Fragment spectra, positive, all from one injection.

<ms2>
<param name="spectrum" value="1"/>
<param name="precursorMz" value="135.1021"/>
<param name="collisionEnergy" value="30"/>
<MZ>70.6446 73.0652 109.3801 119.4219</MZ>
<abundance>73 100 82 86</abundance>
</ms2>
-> The ion is C6H15O3+. This scan alone may not settle the call. Observed at 157 s.

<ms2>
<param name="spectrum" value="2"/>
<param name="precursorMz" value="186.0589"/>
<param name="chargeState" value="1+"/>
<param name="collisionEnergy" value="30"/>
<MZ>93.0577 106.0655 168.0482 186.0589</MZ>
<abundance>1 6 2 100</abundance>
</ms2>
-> Ion formula probably C8H12NO2S+. This spectrum alone may not be enough to confirm it. Observed at 158 s.
Annotated peaks: m/z 186.0589 C8H12NO2S+ precursor; m/z 168.0482 C8H10NOS+ (H2O lost); m/z 106.0655 C7H8N+ (CH4O2S lost); m/z 93.0577 C6H7N+•

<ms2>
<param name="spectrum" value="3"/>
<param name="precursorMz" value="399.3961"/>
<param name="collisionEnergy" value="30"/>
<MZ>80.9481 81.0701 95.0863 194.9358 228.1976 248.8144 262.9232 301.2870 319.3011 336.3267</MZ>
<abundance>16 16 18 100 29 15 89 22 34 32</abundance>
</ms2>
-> By mass alone: 95.0863 C7H11+, 81.0701 C6H9+. Observed at 159 s.

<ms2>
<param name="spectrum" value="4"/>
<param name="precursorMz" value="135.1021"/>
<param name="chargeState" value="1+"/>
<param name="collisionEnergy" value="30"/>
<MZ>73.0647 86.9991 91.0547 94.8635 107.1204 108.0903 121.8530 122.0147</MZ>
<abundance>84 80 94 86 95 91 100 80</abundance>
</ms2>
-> Likely formula C6H14O3 ([M+H]+, ion C6H15O3+). Some main peaks are unassigned, so the spectrum may be mixed. Observed at 160 s.

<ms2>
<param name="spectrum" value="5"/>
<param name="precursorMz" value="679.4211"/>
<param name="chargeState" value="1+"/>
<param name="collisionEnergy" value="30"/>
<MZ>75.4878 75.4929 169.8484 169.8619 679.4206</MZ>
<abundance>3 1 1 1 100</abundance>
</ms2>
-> Ion formula probably C39H60NaO8+. This scan alone may not settle the call. Observed at 160 s.

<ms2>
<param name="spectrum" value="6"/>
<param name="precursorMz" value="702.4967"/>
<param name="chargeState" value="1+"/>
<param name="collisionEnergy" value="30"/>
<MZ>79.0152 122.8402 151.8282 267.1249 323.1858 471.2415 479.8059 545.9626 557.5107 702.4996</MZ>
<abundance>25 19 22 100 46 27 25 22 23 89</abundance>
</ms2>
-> Ion formula probably C41H68NO8+. This scan alone may not settle the call. Observed at 161 s.

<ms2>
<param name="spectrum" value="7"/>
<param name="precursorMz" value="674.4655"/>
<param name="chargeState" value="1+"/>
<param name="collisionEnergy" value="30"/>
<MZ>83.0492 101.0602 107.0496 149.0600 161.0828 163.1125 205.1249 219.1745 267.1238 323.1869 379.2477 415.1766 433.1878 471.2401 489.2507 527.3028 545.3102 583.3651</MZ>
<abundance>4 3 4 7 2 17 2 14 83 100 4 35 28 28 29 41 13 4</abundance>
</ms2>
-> Likely CC(C)(C)c1cc(CCC(=O)OCC(CO)(CO)COC(=O)CCc2cc(C(C)(C)C)c(O)c(C(C)(C)C)c2)cc(C(C)(C)C)c1O (C39H60O8, [M+NH4]+). Likely class: Benzene and substituted derivatives. Observed at 161 s.
Annotated peaks: m/z 489.2507 C27H37O8+; m/z 433.1878 C23H29O8+; m/z 323.1869 C18H27O5+; m/z 267.1238 C14H19O5+; m/z 219.1745 C15H23O+ (piece *Cc1cc(C(C)(C)C)c(O)c(C(C)(C)C)c1); m/z 163.1125 C11H15O+; m/z 149.0600 C9H9O2+; m/z 107.0496 C7H7O+ hydroxybenzyl
Chance of each structure for C39H60O8 [M+NH4]+: CC(C)(C)c1cc(CCC(=O)OCC(CO)(CO)COC(=O)CCc2cc(C(C)(C)C)c(O)c(C(C)(C)C)c2)cc(C(C)(C)C)c1O: 77%; something else: 23%

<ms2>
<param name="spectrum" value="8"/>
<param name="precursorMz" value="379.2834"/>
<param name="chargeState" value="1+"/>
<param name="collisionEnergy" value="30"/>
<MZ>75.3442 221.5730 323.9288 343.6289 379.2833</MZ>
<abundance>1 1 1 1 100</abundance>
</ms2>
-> The ion is C21H40NaO4+. This ion alone may not settle the call. Observed at 162 s.

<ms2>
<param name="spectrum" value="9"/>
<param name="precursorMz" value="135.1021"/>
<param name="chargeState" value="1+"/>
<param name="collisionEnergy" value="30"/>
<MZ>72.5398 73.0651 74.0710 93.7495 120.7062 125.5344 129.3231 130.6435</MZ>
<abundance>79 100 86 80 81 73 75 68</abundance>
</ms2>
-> Ion formula probably C6H15O3+. This scan alone may not settle the call. Some main peaks are unassigned, so the spectrum may be mixed. Observed at 168 s.

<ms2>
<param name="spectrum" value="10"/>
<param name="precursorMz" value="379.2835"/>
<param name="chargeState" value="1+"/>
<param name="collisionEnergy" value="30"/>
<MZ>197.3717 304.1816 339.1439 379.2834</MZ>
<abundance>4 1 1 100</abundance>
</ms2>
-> The ion is C21H40NaO4+. This ion alone may not settle the call. Observed at 169 s.

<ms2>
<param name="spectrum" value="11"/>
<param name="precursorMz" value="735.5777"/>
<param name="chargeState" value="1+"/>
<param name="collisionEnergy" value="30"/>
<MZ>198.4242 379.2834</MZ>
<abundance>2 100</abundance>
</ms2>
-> Lipid MG 18:1 (C21H40O4, [2M+Na]+); chains and positions are not fixed. This ion alone may not settle the call. Observed at 171 s.
Annotated peaks: m/z 379.2834 C21H40NaO4+

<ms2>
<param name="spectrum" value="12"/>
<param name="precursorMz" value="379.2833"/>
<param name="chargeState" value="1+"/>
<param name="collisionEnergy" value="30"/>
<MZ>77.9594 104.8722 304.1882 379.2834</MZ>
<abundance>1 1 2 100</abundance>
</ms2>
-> The ion is C21H40NaO4+. This ion alone may not settle the call. Observed at 174 s.

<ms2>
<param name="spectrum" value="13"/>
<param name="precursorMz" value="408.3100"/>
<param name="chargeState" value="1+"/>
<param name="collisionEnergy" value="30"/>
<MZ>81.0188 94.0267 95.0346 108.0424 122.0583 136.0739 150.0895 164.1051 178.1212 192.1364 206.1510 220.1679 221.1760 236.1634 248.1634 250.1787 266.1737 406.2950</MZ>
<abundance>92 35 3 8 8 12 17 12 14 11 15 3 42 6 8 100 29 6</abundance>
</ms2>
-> Candidate ion formulas, none certain: C22H43NNaO4+, score 0.09. Observed at 174 s.

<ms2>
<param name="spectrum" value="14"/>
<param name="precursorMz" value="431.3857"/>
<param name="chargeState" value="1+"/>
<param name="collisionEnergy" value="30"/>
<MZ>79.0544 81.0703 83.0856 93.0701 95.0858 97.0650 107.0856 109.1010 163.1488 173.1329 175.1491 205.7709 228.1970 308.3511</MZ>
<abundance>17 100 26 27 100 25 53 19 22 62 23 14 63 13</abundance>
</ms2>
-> Candidate ion formulas, none certain: C24H51N2O4+, score 0.90. Under C24H51N2O4+: fragments: 228.1970 C13H26NO2+, 175.1491 C13H19+, 173.1329 C13H17+, 163.1488 C12H19+, 109.1010 C8H13+, 107.0856 C8H11+, 97.0650 C6H9O+, 95.0858 C7H11+, 93.0701 C7H9+, 83.0856 C6H11+, 81.0703 C6H9+, 79.0544 C6H7+. Observed at 176 s.

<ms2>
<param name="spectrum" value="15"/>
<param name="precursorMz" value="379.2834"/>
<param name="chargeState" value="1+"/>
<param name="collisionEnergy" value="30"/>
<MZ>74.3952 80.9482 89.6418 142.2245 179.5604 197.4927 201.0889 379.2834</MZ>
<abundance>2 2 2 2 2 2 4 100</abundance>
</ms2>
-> The ion is C21H40NaO4+. This ion alone may not settle the call. Observed at 179 s.

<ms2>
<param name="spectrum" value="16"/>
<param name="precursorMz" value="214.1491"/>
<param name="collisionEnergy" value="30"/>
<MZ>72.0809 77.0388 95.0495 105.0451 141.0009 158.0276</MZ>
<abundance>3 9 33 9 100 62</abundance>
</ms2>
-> Not annotated. The spectrum may be mixed. Observed at 179 s.

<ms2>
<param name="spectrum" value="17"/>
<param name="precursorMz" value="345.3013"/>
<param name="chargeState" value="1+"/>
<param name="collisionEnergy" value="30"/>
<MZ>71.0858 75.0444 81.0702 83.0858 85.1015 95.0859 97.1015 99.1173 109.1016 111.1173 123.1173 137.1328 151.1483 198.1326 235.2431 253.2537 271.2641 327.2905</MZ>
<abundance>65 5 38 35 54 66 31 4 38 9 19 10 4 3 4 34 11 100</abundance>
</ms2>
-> Probably MG 17:0, C20H40O4, as [M+H]+. Observed at 183 s.
Annotated peaks: m/z 327.2905 C20H39O3+ (H2O lost); m/z 271.2641 C17H35O2+ (C3H6O2 lost); m/z 253.2537 C17H33O+ (C3H8O3 lost); m/z 235.2431 C17H31+; m/z 151.1483 C11H19+; m/z 137.1328 C10H17+; m/z 123.1173 C9H15+; m/z 111.1173 C8H15+; m/z 109.1016 C8H13+; m/z 99.1173 C7H15+; m/z 97.1015 C7H13+; m/z 95.0859 C7H11+; m/z 85.1015 C6H13+; m/z 83.0858 C6H11+; m/z 81.0702 C6H9+; m/z 75.0444 C3H7O2+; m/z 71.0858 C5H11+

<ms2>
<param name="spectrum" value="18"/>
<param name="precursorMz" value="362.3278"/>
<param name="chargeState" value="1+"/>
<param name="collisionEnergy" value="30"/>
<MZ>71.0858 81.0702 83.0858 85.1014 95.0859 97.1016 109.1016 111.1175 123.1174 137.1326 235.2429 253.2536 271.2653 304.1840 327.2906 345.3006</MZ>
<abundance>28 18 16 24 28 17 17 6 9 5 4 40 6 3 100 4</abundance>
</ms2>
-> Probably MG 17:0, C20H40O4, as [M+NH4]+. Observed at 184 s.
Annotated peaks: m/z 327.2906 C20H39O3+ (H2O + NH3 lost); m/z 253.2536 C17H33O+; m/z 235.2429 C17H31+; m/z 137.1326 C10H17+; m/z 123.1174 C9H15+; m/z 111.1175 C8H15+; m/z 109.1016 C8H13+; m/z 97.1016 C7H13+; m/z 95.0859 C7H11+; m/z 85.1014 C6H13+; m/z 83.0858 C6H11+; m/z 81.0702 C6H9+; m/z 71.0858 C5H11+

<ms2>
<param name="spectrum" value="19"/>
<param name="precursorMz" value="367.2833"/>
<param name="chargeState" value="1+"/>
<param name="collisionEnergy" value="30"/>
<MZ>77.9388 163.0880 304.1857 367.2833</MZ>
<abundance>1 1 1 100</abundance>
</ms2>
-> The ion is C20H40NaO4+. This ion alone may not settle the call. Observed at 186 s.

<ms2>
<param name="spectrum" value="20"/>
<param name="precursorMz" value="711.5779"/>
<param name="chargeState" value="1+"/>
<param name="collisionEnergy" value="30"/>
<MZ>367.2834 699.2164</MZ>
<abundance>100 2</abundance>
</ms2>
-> Likely formula C20H40O4 ([2M+Na]+, ion C40H80NaO8+). This ion alone may not settle the call. Observed at 186 s.
Annotated peaks: m/z 367.2834 C20H40NaO4+

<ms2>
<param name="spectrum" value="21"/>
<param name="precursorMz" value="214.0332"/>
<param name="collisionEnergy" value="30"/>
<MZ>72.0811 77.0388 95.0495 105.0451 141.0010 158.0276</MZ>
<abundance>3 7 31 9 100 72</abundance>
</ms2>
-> No confident match or formula. The spectrum may be mixed. Observed at 187 s.

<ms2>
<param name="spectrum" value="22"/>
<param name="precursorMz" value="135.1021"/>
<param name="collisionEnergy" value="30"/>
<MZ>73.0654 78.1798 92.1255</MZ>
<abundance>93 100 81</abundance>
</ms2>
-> The ion is C6H15O3+. This scan alone may not settle the call. Some main peaks are unassigned, so the spectrum may be mixed. Observed at 189 s.

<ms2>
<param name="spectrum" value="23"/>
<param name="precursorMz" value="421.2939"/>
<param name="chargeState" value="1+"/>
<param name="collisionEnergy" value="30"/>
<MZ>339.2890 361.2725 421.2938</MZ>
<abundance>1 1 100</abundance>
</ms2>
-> Ion formula probably C23H42NaO5+. Observed at 190 s.
Annotated peaks: m/z 421.2938 C23H42NaO5+ precursor; m/z 361.2725 C21H38NaO3+ (C2H4O2 lost); m/z 339.2890 C19H40NaO3+ (C4H2O2 lost)

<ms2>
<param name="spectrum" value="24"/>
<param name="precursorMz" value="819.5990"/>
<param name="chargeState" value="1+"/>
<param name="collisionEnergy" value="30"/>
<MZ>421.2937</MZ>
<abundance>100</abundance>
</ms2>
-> Ion formula probably C46H84NaO10+. Observed at 191 s.
Annotated peaks: m/z 421.2937 C23H42NaO5+

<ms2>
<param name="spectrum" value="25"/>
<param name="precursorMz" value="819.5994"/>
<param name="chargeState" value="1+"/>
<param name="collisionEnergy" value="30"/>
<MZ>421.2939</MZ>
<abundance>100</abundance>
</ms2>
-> Ion formula probably C46H84NaO10+. Observed at 194 s.
Annotated peaks: m/z 421.2939 C23H42NaO5+

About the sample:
Mass spectrometer: Thermo Q Exactive Plus Orbitrap
Study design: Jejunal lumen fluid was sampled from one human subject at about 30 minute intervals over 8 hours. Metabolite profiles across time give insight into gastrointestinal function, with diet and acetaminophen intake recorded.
Method: CSH, positive mode
Run type: pooled QC
This injection: material: Jejunum
Title: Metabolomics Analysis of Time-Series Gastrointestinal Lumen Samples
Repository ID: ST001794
